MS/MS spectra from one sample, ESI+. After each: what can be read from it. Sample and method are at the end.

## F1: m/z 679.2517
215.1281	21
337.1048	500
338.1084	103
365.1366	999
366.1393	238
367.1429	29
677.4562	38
Ranked ion formulas (unconfirmed): C29H43O18+, score 0.17. Observed at 493 s.

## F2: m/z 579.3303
145.0055	23
152.9955	77	C3H6O5P+
162.9796	74	C4H4O5P+
180.9900	498	C4H6O6P+
191.0130	29
199.0001	87	C4H8O7P+
216.9908	94	C7H6O6P+
219.0062	85	C7H8O6P+
235.0008	349	C7H8O7P+
236.0035	32
237.0529	94	C8H14O6P+
244.9850	216	C8H6O7P+
262.9958	999	C8H8O8P+
263.9995	94
275.0685	28
281.0076	49
291.0635	32
293.1146	36
319.0585	168
337.0679	26
347.1253	27
375.1219	39
393.1324	86	C16H26O9P+
449.1970	69	C20H34O9P+
450.1959	23
523.2668	26
576.4170	33
577.4077	30
Ion formula probably C28H52O10P+. Observed at 494 s.

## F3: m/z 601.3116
177.0293	32	C4H11NaO4P+
179.0690	112	C8H12NaO3+
213.0300	11
215.0461	8
241.0257	10
259.0350	131	C8H13NaO6P+
260.0381	12
315.0974	373
316.1016	46
371.1265	11
397.1007	15
415.1169	10
427.1859	14
443.1817	36	C19H33NaO8P+
445.1991	14
471.1769	99	C20H33NaO9P+
472.1789	22
499.2453	102
500.2508	27
501.2594	44
502.2611	15
527.2399	157	C24H41NaO9P+
528.2412	36
529.2440	10
545.2493	185	C24H43NaO10P+
546.2540	42
599.4191	33
601.3122	999	precursor
Ion C28H51NaO10P+, likely [M+Na]+ of C28H51O10P; structure open. Observed at 496 s.

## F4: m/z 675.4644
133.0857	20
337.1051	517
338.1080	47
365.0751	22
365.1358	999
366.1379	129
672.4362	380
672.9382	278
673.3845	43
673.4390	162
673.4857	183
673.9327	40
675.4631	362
Ion formula probably C34H68NaO11+. Another ion of the same compound would help confirm this. Observed at 503 s.

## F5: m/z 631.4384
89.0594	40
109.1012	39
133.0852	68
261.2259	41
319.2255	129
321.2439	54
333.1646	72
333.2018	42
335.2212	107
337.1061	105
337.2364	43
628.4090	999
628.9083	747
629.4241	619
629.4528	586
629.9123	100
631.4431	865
Ion formula probably C32H64NaO10+. Some main peaks are unassigned, so the spectrum may be mixed. Observed at 505 s.

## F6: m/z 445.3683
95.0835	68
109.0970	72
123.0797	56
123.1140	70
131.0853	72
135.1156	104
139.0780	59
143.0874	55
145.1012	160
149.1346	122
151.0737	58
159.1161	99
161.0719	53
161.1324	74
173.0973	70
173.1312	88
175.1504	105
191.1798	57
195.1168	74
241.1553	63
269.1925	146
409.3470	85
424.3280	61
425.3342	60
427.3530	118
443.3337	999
Ion formula probably C29H49O3+. A better scan would help confirm this. Some main peaks are unassigned, so the spectrum may be mixed. Observed at 517 s.

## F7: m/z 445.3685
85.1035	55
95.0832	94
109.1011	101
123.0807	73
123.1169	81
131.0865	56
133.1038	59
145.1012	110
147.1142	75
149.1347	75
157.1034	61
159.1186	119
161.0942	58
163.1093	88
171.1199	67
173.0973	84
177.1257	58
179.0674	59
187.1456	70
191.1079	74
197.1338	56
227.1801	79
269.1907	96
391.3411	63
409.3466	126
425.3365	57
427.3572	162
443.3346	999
Ion formula probably C29H49O3+. Observed at 519 s.

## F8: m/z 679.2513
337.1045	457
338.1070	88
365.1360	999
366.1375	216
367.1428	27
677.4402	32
Unassigned. Observed at 524 s.

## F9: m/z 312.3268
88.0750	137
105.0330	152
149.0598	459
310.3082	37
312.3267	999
Ion formula probably C20H42NO+. A better scan would help confirm this. Observed at 533 s.

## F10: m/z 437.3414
95.0849	7	C7H11+
121.1029	5	C9H13+
123.1186	7	C9H15+
133.1018	7	C10H13+
135.1149	5
137.1338	5	C10H17+
161.1328	11	C12H17+
173.1322	9	C13H17+
189.1627	9
191.1801	10	C14H23+
205.1591	6	C14H21O+
215.1429	8	C15H19O+
227.1100	7
229.1579	7	C16H21O+
231.1405	6	C15H19O2+
285.2229	10	C20H29O+
419.3307	24	C30H43O+
420.3289	7
421.3428	7
437.3420	999	precursor
Ion formula C30H45O2+; adduct and structure open. A better scan would help confirm this. Observed at 534 s.
Possible structures for C30H44O2 [M+H]+ (probability): CC1CCC2(C)CCC3(C)C(=CC(=O)C4C5(C)C=CC(=O)C(C)(C)C5CCC43C)C2C1C (in silico): 0.06; CC1(C)CCC2(C)CCC3(C)C(=CC(=O)C4C5(C)C=CC(=O)C(C)(C)C5CCC43C)C2C1 (in silico): 0.04; not listed: 0.90

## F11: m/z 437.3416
95.0861	58	C7H11+
107.0847	27	C8H11+
109.1016	67	C8H13+
121.1003	49	C9H13+
123.1162	70	C9H15+
133.1008	30	C10H13+
135.1170	103	C10H15+
137.1317	41	C10H17+
147.1167	45	C11H15+
149.0965	111	C10H13O+
149.1330	40	C11H17+
159.1179	34	C12H15+
161.1336	40	C12H17+
175.1485	35	C13H19+
177.1640	69	C13H21+
189.1639	94	C14H21+
191.1795	48	C14H23+
205.1949	36	C15H25+
215.1805	41	C16H23+
229.1944	26	C17H25+
233.1904	102	C16H25O+
235.1688	113	C15H23O2+
287.2376	239	C20H31O+
301.2522	28	C21H33O+
405.3533	25
419.3303	46	C30H43O+
423.3623	88
437.3415	999	precursor
Ion formula C30H45O2+; adduct and structure open. A better scan would help confirm this. Observed at 537 s.
Possible structures for C30H44O2 [M+H]+ (probability): CC1CCC2(C)CCC3(C)C(=CC(=O)C4C5(C)C=CC(=O)C(C)(C)C5CCC43C)C2C1C (in silico): 0.09; CC1(C)CCC2(C)CCC3(C)C(=CC(=O)C4C5(C)C=CC(=O)C(C)(C)C5CCC43C)C2C1 (in silico): 0.08; not listed: 0.83

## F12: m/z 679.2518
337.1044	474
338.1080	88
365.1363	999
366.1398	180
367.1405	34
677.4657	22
Ranked ion formulas (unconfirmed): C29H43O18+, score 0.17. Observed at 544 s.

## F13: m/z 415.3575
81.0681	72
95.0865	77	C7H11+
97.1027	44	C7H13+
107.0836	52
109.1001	50	C8H13+
119.0828	41
121.0988	55
133.0992	51
135.1173	77	C10H15+
145.1013	56	C11H13+
147.1161	103	C11H15+
157.1000	76
159.1156	91
161.0959	52	C11H13O+
163.1464	45
173.1334	42	C13H17+
175.1117	200	C12H15O+
177.1277	55	C12H17O+
187.1486	70	C14H19+
197.1335	48	C15H17+
213.1597	78
231.1748	44	C16H23O+
253.1984	42
379.3364	83	C28H43+
397.3463	247	C28H45O+
398.3506	73
413.3233	43
415.3563	999	precursor
Ion C28H47O2+, likely [M+H]+ of C28H46O2; structure open. Observed at 551 s.
Possible structures for C28H46O2 [M+H]+ (probability): CC(C)C(C)CCC(C)C1CCC2C3C(C=O)=C4CC(O)CCC4(C)C3CCC12C: 0.19; 7-Ketocampesterol, CC(C)C(C)CCC(C)C1CCC2C3C(=O)C=C4CC(O)CCC4(C)C3CCC12C: 0.06; CCC(CCCC1CCC2C3C(=O)C=C4CC(O)CCC4(C)C3CCC12C)C(C)C: 0.06; CC(CCCC(C)(C)C)C1CCC2C3C(=O)C=C4CC(O)CCC4(C)C3CCC12C: 0.03; not listed: 0.66

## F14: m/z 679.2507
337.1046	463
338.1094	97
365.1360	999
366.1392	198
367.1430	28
Ranked ion formulas (unconfirmed): C29H43O18+, score 0.20. Observed at 555 s.

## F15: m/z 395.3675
81.0694	262	C6H9+
91.0541	122	C7H7+
95.0848	317	C7H11+
97.1004	105	C7H13+
105.0697	323	C8H9+
107.0849	237	C8H11+
109.1010	261	C8H13+
117.0695	166	C9H9+
119.0851	202	C9H11+
121.1014	158	C9H13+
123.1167	144	C9H15+
131.0850	304	C10H11+
133.1008	417	C10H13+
135.1165	147	C10H15+
143.0851	136	C11H11+
145.1012	999	C11H13+
146.1051	125
147.1170	527	C11H15+
157.1006	249	C12H13+
159.1170	993	C12H15+
160.1209	130
161.1322	193	C12H17+
173.1322	306	C13H17+
185.1311	141
199.1487	222	C15H19+
213.1649	182	C16H21+
241.1955	102	C18H25+
395.3679	714	precursor
Ion formula probably C29H47+. Likely class: Steroids and steroid derivatives. Observed at 556 s.
Possible structures (probability): Ikshusterol, CCC(CCC(C)C1CCC2C3C(O)C=C4CC(O)CCC4(C)C3CCC12C)C(C)C as [M+H-2H2O]+: 0.19; Stigmast-4-ene-3,6-diol, CCC(CCC(C)C1CCC2C3CC(O)C4=CC(O)CCC4(C)C3CCC12C)C(C)C as [M+H-2H2O]+: 0.04; CCC(CCC(C)C1CCC2C3C=CC4=CC=CCC4(C)C3CCC12C)C(C)C as [M+H]+: 0.04; not listed: 0.73

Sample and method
Organism: Homo sapiens
MS platform: maXis
Preparation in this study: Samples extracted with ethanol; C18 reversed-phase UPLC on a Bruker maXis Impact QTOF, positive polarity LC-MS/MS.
Method: C18 RP-UPLC maXis Impact positive mode
Clinical group: healthy late preterm infant
Material: oral cavity swab
